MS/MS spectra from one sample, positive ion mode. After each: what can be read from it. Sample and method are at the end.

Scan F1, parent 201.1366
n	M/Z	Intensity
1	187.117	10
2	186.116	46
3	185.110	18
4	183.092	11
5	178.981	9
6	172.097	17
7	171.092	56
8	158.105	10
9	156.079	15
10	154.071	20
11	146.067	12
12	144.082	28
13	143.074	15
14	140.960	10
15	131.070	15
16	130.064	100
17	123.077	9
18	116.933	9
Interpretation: Ion formula probably C13H17N2+. (p = 0.55). It comes off at 2.9 min.
Annotated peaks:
m/z 130.064 C9H8N+ (loss of C4H9N)
m/z 144.082 C10H10N+ (loss of C3H7N)
m/z 156.079 C11H10N+ (loss of C2H7N)
m/z 171.092 C11H11N2+ (loss of C2H6)

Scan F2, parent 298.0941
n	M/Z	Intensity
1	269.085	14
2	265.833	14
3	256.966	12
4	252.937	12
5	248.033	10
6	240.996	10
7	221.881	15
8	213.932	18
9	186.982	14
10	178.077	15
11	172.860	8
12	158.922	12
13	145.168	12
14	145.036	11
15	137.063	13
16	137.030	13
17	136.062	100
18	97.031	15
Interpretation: [M+H]+ of C11H15N5O3S; a weak lead is 5'-methylthioadenosine, CSCC1OC(n2cnc3c(N)ncnc32)C(O)C1O or something close to it. It comes off at 2.3 min.

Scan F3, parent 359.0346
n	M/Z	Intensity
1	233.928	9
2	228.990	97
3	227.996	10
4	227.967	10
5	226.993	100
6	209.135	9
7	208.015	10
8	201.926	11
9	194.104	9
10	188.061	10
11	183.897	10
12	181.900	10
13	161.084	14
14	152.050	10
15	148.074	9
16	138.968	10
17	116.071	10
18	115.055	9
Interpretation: Ion formula probably C12H16BrN4O4+. This scan alone may not settle the call. (p = 0.69). It comes off at 2.6 min.
Ranked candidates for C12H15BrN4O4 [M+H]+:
CNc1ncnc2c1c(Br)cn2C1OC(CO)C(O)C1O, p=0.25
not listed, p=0.75
Annotated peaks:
m/z 115.055 C9H7+
m/z 116.071 C5H10NO2+
m/z 148.074 C9H10NO+
m/z 152.050 C11H6N+
m/z 226.993 C7H8BrN4+
m/z 227.967 C8H7BrNO2+

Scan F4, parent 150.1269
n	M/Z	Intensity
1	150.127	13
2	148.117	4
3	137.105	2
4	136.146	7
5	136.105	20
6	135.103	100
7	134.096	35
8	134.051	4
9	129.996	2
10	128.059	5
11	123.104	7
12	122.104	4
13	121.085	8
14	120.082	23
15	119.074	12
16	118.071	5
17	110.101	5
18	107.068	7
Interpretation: Ion formula probably C10H16N+. This scan alone may not settle the call. (p = 0.88). It comes off at 4.4 min.
Annotated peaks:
m/z 120.082 C8H10N+ (loss of C2H6)
m/z 134.096 C9H12N+ (loss of CH4)
m/z 150.127 precursor

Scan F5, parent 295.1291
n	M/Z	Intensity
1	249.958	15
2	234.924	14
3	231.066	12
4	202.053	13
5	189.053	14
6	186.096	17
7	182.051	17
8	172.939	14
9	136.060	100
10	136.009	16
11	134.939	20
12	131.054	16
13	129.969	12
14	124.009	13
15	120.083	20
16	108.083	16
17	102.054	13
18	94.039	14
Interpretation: Ion formula probably C14H19N2O5+. This scan alone may not settle the call. Much of the strong signal is not assigned to this ion. It comes off at 2.4 min.

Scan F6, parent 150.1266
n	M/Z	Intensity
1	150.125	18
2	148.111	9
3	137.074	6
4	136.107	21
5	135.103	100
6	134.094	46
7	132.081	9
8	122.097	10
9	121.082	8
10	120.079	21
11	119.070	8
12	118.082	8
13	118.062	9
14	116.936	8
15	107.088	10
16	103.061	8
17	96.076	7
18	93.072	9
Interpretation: Ion formula probably C10H16N+. This scan alone may not settle the call. (p = 0.76). It comes off at 3.3 min.
Annotated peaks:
m/z 120.079 C8H10N+ (loss of C2H6)
m/z 122.097 C8H12N+ (loss of C2H4)
m/z 134.094 C9H12N+ (loss of CH4)

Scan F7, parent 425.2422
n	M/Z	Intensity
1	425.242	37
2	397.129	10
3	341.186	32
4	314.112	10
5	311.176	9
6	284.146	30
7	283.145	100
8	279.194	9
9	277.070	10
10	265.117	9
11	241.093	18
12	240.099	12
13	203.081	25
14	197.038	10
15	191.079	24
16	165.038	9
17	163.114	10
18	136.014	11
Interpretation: C25H33N2O4+; most likely C25H32N2O4 as [M+H]+. No structure assigned. This scan alone may not settle the call. (p = 0.77). It comes off at 4.5 min.
Annotated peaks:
m/z 191.079 C10H11N2O2+
m/z 203.081 C11H11N2O2+
m/z 240.099 C15H14NO2+
m/z 265.117 C13H17N2O4+
m/z 279.194 C17H27O3+
m/z 425.242 precursor

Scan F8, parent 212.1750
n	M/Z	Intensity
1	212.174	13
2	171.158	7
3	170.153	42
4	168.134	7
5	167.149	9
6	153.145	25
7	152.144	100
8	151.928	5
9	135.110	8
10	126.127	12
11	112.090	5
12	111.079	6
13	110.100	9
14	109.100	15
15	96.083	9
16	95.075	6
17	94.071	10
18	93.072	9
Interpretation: Ion formula probably C11H22N3O+. This scan alone may not settle the call. (p = 0.68). It comes off at 3.6 min.
Ranked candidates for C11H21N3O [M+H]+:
6-epi-monanchorin, CCCCCC1OC2CCC1NC(=N)N2, p=0.26
5-pentyl-9-oxa-2,4-diazabicyclo[4.2.1]non-2-en-3-amine, CCCCCC1N=C(N)NC2CCC1O2, p=0.08
not listed, p=0.66
Annotated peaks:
m/z 109.100 C8H13+
m/z 126.127 C8H16N+ (loss of C3H6N2O)
m/z 152.144 C10H18N+ (loss of CH4N2O)
m/z 170.153 C10H20NO+ (loss of CH2N2)
m/z 212.174 precursor

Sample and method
Study organism: Scleractinia
Acquired on: maXis
Study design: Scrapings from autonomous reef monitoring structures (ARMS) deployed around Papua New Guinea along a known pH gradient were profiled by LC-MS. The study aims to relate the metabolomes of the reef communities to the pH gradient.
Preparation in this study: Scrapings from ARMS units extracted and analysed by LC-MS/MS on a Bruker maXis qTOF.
Material: ARMS unit scrapings
Setting: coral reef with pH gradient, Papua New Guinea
Method: maXis qTOF LC-MS
Project: Papua New Guinea pH gradient ARMS
MassIVE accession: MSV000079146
